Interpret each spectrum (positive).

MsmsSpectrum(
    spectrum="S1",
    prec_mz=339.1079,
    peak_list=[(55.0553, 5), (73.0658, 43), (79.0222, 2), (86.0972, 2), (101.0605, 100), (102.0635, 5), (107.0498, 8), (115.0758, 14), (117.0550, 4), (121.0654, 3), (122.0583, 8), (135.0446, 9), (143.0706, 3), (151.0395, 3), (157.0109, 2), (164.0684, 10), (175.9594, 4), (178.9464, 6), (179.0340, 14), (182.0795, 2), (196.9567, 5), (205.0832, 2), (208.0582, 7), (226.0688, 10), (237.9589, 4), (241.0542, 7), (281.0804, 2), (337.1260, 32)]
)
Ion formula probably C16H19O8+. This ion alone may not settle the call. Eluted at 3.9 min.
Annotated peaks: m/z 55.0553 C4H7+ | m/z 73.0658 C4H9O+ | m/z 101.0605 C5H9O2+ | m/z 107.0498 C7H7O+ | m/z 115.0758 C6H11O2+ | m/z 117.0550 C5H9O3+ | m/z 135.0446 C8H7O2+ | m/z 179.0340 C9H7O4+

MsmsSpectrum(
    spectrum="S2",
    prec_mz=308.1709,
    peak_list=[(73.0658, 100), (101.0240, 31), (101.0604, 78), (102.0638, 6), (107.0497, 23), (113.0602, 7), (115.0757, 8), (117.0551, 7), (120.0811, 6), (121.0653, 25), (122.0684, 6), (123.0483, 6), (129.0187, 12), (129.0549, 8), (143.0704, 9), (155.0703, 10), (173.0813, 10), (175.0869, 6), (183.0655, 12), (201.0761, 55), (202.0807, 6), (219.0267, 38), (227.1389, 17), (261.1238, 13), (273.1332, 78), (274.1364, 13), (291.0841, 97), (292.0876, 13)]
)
Ion formula probably C13H26NO7+. Eluted at 3.9 min.
Annotated peaks: m/z 73.0658 C4H9O+ | m/z 101.0240 C4H5O3+ | m/z 101.0604 C5H9O2+ | m/z 107.0497 C7H7O+ | m/z 113.0602 C6H9O2+ | m/z 115.0757 C6H11O2+ | m/z 117.0551 C5H9O3+ | m/z 121.0653 C8H9O+ | m/z 129.0187 C5H5O4+ | m/z 129.0549 C6H9O3+ | m/z 143.0704 C7H11O3+ | m/z 155.0703 C8H11O3+ | m/z 173.0813 C8H13O4+ | m/z 273.1332 C13H21O6+ (loss of H2O + NH3)

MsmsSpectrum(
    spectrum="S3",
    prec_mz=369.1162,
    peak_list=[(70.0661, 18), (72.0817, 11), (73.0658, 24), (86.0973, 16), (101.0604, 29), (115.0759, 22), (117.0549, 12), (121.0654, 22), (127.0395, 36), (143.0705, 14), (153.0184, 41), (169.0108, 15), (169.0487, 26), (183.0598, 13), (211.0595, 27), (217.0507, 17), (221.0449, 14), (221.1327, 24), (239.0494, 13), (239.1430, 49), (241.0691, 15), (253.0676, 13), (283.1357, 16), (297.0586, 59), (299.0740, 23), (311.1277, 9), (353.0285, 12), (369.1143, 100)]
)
By mass alone: 127.0395 C6H7O3+, 121.0654 C8H9O+, 117.0549 C5H9O3+, 115.0759 C6H11O2+, 101.0604 C5H9O2+, 86.0973 C5H12N+, 72.0817 C4H10N+. Possible markers: 86.0973 (leucine or isoleucine immonium). Eluted at 3.9 min.

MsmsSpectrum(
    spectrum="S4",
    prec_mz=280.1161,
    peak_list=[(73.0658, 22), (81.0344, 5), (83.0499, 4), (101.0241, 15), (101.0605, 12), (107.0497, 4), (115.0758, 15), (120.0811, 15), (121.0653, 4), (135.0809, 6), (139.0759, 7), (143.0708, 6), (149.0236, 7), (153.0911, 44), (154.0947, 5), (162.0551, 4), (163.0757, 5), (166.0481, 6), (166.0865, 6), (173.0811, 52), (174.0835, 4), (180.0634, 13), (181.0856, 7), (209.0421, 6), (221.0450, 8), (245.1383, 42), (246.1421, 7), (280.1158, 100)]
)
Ion formula probably C12H19NNaO5+. This ion alone may not settle the call. Eluted at 3.9 min.
Annotated peaks: m/z 73.0658 C4H9O+ | m/z 81.0344 C5H5O+ | m/z 83.0499 C5H7O+ | m/z 101.0241 C4H5O3+ | m/z 101.0605 C5H9O2+ | m/z 107.0497 C7H7O+ | m/z 115.0758 C6H11O2+ | m/z 120.0811 C8H10N+ | m/z 121.0653 C8H9O+ | m/z 135.0809 C9H11O+ | m/z 139.0759 C8H11O2+ | m/z 143.0708 C7H11O3+ | m/z 149.0236 C8H5O3+ | m/z 153.0911 C9H13O2+ | m/z 162.0551 C9H8NO2+ | m/z 163.0757 C10H11O2+ | m/z 166.0481 C6H9NNaO3+ | m/z 166.0865 C9H12NO2+ | m/z 173.0811 C8H13O4+ | m/z 180.0634 C7H11NNaO3+ | m/z 181.0856 C10H13O3+ (loss of C2H6NNaO2) | m/z 209.0421 C8H10NaO5+ (loss of C4H9N) | m/z 280.1158 precursor

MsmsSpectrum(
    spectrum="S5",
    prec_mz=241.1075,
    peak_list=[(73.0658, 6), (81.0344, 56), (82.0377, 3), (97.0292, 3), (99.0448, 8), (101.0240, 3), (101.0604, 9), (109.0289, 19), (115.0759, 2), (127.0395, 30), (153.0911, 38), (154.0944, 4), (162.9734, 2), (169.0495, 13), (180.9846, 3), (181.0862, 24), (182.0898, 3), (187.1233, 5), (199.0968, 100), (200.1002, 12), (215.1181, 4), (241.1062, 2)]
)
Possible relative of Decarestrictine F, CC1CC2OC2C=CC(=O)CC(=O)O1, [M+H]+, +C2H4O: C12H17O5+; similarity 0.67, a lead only. Ranked ion formulas (unconfirmed): C12H17O5+ (score 0.65, explains 79%). If right, neutral C12H16O5, [M+H]+. Assuming C12H17O5+: fragment formulas: 199.0968 C10H15O4+, 181.0862 C10H13O3+, 169.0495 C8H9O4+, 153.0911 C9H13O2+, 127.0395 C6H7O3+, 109.0289 C6H5O2+, 101.0604 C5H9O2+, 99.0448 C5H7O2+, 81.0344 C5H5O+, 73.0658 C4H9O+. Mass differences fit C2H2O to 199.0968, C2H4O2 to 181.0862. Eluted at 4.0 min.

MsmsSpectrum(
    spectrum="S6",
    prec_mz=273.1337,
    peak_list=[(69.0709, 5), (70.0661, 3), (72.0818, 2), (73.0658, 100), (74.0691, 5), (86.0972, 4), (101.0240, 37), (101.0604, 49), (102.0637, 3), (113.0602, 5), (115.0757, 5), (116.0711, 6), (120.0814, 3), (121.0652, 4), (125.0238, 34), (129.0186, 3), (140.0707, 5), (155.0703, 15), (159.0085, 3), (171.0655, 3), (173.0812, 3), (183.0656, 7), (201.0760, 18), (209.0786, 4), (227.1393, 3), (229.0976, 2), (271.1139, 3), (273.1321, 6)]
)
Ranked ion formulas (unconfirmed): C13H21O6+ (score 0.52, explains 78%). If right, neutral C13H20O6, [M+H]+. Assuming C13H21O6+: fragments: 201.0760 C9H13O5+, 183.0656 C9H11O4+, 155.0703 C8H11O3+, 125.0238 C6H5O3+, 121.0652 C8H9O+, 115.0757 C6H11O2+, 113.0602 C6H9O2+, 101.0604 C5H9O2+, 101.0240 C4H5O3+, 73.0658 C4H9O+, 69.0709 C5H9+. Eluted at 4.0 min.

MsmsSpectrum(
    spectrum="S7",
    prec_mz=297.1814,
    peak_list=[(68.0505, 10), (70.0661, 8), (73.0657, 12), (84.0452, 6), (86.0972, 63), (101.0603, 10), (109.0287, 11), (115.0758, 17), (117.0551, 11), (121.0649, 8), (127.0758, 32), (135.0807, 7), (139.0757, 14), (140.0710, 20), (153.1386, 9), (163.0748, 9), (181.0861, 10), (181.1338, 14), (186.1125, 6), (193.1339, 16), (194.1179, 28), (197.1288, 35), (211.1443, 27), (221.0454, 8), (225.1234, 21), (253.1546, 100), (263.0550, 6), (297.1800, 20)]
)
Ranked ion formulas (unconfirmed): C15H25N2O4+ (score 0.30, explains 97%). By mass alone: 153.1386 C9H17N2+, 140.0710 C7H10NO2+, 135.0807 C9H11O+, 127.0758 C7H11O2+, 117.0551 C5H9O3+, 115.0758 C6H11O2+, 109.0287 C6H5O2+, 101.0603 C5H9O2+, 86.0972 C5H12N+, 84.0452 C4H6NO+, 73.0657 C4H9O+, 70.0661 C4H8N+, 68.0505 C4H6N+. Possible markers: 86.0972 (leucine or isoleucine immonium). Eluted at 4.0 min.

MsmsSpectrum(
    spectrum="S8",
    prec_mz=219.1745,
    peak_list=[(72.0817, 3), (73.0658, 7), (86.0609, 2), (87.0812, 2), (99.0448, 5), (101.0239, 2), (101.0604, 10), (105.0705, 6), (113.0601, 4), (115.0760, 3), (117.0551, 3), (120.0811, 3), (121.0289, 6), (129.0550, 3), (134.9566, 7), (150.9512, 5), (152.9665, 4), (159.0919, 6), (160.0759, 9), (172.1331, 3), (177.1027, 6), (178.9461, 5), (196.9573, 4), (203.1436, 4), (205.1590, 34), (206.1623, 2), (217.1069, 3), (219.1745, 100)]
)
Ion formula probably C15H23O+. Eluted at 4.0 min.

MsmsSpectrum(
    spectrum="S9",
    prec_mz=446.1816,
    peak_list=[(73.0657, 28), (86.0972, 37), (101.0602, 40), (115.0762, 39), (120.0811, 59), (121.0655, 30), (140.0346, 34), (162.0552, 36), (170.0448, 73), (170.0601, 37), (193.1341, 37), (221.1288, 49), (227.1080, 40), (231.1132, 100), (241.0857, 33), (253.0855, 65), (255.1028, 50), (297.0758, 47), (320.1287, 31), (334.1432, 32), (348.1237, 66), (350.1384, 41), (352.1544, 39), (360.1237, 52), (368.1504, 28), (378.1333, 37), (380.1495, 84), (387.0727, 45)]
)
By mass alone: 140.0346 C6H6NO3+, 121.0655 C8H9O+, 120.0811 C8H10N+, 115.0762 C6H11O2+, 101.0602 C5H9O2+, 86.0972 C5H12N+, 73.0657 C4H9O+. Possible markers: 120.0811 (phenylalanine immonium), 86.0972 (leucine or isoleucine immonium). Eluted at 4.0 min.

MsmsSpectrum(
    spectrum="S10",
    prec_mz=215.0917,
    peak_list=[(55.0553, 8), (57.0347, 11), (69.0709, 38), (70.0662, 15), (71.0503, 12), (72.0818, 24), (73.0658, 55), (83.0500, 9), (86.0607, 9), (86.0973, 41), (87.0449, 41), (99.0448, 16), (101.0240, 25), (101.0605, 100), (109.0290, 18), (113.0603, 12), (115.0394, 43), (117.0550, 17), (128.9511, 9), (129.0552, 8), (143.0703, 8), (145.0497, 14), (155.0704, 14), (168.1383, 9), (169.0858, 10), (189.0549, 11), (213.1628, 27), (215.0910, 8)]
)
Mass differences fit CH2O2 to 169.0858, C2H4O2 to 155.0704. By mass alone: 129.0552 C6H9O3+, 117.0550 C5H9O3+, 115.0394 C5H7O3+, 113.0603 C6H9O2+, 109.0290 C6H5O2+, 101.0605 C5H9O2+, 101.0240 C4H5O3+, 99.0448 C5H7O2+, 87.0449 C4H7O2+, 86.0607 C4H8NO+, 83.0500 C5H7O+, 73.0658 C4H9O+. Eluted at 4.0 min.

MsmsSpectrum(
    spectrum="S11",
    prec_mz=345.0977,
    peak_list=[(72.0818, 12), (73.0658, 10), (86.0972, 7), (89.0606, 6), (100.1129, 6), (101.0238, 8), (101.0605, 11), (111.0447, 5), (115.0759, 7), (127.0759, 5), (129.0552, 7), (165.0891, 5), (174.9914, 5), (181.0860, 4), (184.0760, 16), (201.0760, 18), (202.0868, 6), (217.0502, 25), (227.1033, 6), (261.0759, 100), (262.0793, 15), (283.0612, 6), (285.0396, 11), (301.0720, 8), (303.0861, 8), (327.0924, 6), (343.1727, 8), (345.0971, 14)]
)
By mass alone: 129.0552 C6H9O3+, 115.0759 C6H11O2+, 101.0605 C5H9O2+, 101.0238 C4H5O3+, 100.1129 C6H14N+, 89.0606 C4H9O2+, 86.0972 C5H12N+, 73.0658 C4H9O+, 72.0818 C4H10N+. Eluted at 4.0 min.

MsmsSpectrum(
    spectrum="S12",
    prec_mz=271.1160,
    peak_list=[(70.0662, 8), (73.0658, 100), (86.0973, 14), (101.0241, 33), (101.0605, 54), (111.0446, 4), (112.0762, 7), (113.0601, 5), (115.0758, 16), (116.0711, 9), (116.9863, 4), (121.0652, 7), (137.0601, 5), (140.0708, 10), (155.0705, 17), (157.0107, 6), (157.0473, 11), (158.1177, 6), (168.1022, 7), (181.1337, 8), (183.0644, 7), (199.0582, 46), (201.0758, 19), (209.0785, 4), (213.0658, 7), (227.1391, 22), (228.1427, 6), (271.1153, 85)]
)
By mass alone: 121.0652 C8H9O+, 116.0711 C5H10NO2+, 115.0758 C6H11O2+, 113.0601 C6H9O2+, 112.0762 C6H10NO+, 101.0605 C5H9O2+, 101.0241 C4H5O3+, 86.0973 C5H12N+. Eluted at 4.0 min.

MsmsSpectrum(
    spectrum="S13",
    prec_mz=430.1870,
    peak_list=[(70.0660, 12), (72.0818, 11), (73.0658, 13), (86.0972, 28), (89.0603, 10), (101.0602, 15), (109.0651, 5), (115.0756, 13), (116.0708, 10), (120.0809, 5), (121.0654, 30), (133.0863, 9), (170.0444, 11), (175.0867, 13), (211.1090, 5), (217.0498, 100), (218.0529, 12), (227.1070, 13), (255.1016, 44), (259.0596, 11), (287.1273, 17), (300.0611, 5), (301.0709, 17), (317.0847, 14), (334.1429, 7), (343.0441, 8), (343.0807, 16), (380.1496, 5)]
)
Ion formula probably C23H28NO7+. This scan alone may not settle the call. Eluted at 4.0 min.
Annotated peaks: m/z 70.0660 C4H8N+ | m/z 72.0818 C4H10N+ | m/z 73.0658 C4H9O+ | m/z 86.0972 C5H12N+ | m/z 89.0603 C4H9O2+ | m/z 101.0602 C5H9O2+ | m/z 109.0651 C7H9O+ | m/z 115.0756 C6H11O2+ | m/z 116.0708 C5H10NO2+ | m/z 120.0809 C8H10N+ | m/z 121.0654 C8H9O+ | m/z 133.0863 C6H13O3+ | m/z 170.0444 C7H8NO4+ | m/z 217.0498 C12H9O4+ | m/z 227.1070 C15H15O2+ | m/z 255.1016 C16H15O3+ | m/z 259.0596 C14H11O5+ | m/z 287.1273 C17H19O4+ | m/z 301.0709 C16H13O6+ | m/z 343.0807 C18H15O7+ (loss of C5H13N) | m/z 380.1496 C22H22NO5+ (loss of CH6O2)

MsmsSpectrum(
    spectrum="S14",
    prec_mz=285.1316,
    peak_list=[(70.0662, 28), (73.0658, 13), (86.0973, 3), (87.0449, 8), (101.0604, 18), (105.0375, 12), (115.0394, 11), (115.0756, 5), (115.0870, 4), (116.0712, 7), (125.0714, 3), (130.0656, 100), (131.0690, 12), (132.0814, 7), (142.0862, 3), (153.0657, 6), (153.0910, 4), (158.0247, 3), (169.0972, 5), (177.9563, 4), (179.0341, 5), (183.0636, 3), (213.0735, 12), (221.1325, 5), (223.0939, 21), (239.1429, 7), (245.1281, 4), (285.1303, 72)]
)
By mass alone: 132.0814 C9H10N+, 130.0656 C9H8N+, 116.0712 C5H10NO2+, 115.0394 C5H7O3+, 101.0604 C5H9O2+, 87.0449 C4H7O2+, 73.0658 C4H9O+. Possible markers: 130.0656 (indole methylene). Eluted at 4.0 min.

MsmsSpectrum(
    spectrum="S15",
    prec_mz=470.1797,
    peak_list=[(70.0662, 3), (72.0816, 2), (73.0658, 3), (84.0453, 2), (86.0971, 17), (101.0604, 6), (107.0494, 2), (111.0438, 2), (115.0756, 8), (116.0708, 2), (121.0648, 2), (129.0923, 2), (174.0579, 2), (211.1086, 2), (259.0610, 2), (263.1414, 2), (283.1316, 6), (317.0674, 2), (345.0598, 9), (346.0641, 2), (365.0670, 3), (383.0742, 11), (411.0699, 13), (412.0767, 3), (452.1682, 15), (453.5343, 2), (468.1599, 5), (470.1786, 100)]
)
Ion formula probably C23H29NNaO8+. This ion alone may not settle the call. Eluted at 4.0 min.
Annotated peaks: m/z 70.0662 C4H8N+ | m/z 72.0816 C4H10N+ | m/z 73.0658 C4H9O+ | m/z 84.0453 C4H6NO+ | m/z 86.0971 C5H12N+ | m/z 101.0604 C5H9O2+ | m/z 107.0494 C7H7O+ | m/z 111.0438 C6H7O2+ | m/z 115.0756 C6H11O2+ | m/z 116.0708 C5H10NO2+ | m/z 121.0648 C8H9O+ | m/z 129.0923 C7H13O2+ | m/z 259.0610 C14H11O5+ | m/z 263.1414 C17H20NaO+ | m/z 283.1316 C16H20NaO3+ | m/z 317.0674 C16H13O7+ | m/z 383.0742 C18H16NaO8+ (loss of C5H13N) | m/z 452.1682 C23H27NNaO7+ (loss of H2O) | m/z 470.1786 precursor

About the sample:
Sample origin: Fusarium fujikuroi
Acquired on: Q Exactive
Study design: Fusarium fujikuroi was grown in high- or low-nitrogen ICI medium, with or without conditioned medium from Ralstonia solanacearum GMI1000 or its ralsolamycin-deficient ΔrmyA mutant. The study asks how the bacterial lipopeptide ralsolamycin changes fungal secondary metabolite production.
Sample: medium: low-nitrogen ICI medium (6 mM NH4NO3); material: culture extract; treatment: conditioned medium of R. solanacearum GMI1000 (ralsolamycin producer)
Data set: Fusarium
Tags: Co-Culture 10% ICI 100% ICI
MassIVE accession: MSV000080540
